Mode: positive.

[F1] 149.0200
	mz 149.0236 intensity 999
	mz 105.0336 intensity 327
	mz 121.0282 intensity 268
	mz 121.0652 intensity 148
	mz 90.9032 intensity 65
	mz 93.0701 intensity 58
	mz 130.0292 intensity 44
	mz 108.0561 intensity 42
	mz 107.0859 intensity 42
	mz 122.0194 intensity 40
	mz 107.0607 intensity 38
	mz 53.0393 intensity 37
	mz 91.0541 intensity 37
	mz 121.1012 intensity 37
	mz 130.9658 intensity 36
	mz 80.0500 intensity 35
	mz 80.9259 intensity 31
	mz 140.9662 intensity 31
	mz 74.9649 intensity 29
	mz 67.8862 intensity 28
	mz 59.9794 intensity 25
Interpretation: Fragments with one fitting formula: 53.0393 C4H5+. It comes off at 356 s.

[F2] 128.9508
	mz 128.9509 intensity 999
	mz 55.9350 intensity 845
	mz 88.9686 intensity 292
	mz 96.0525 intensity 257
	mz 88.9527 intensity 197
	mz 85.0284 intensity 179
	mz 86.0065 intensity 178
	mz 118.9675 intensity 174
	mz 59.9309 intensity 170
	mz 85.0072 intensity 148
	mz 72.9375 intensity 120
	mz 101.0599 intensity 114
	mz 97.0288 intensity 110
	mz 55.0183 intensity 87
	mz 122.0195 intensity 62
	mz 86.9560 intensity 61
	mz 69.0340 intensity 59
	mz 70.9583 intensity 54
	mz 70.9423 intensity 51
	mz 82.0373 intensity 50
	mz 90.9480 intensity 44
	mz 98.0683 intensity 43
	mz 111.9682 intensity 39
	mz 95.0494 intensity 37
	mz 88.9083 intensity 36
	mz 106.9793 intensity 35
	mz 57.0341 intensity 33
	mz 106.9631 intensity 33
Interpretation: Likely inorganic or metal-containing ion. This scan alone may not settle the call. It comes off at 357 s.

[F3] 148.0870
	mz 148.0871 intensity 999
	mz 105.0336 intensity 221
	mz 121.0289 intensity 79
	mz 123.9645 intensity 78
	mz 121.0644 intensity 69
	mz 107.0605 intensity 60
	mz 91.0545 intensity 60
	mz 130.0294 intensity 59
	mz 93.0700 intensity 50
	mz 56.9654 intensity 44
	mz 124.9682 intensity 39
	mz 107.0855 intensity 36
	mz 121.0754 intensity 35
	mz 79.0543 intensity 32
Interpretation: Ion formula probably C8H10N3+. This spectrum alone may not be enough to confirm it. It comes off at 358 s.

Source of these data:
Source: Homo sapiens
Mass spectrometer: Q Exactive
Study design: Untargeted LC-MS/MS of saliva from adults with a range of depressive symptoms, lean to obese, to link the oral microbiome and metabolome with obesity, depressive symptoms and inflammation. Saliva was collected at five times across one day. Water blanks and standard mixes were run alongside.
This injection: time: 19:00 h; material: saliva; extract: 80% methanol
Data set: SEED - Saliva Dataset
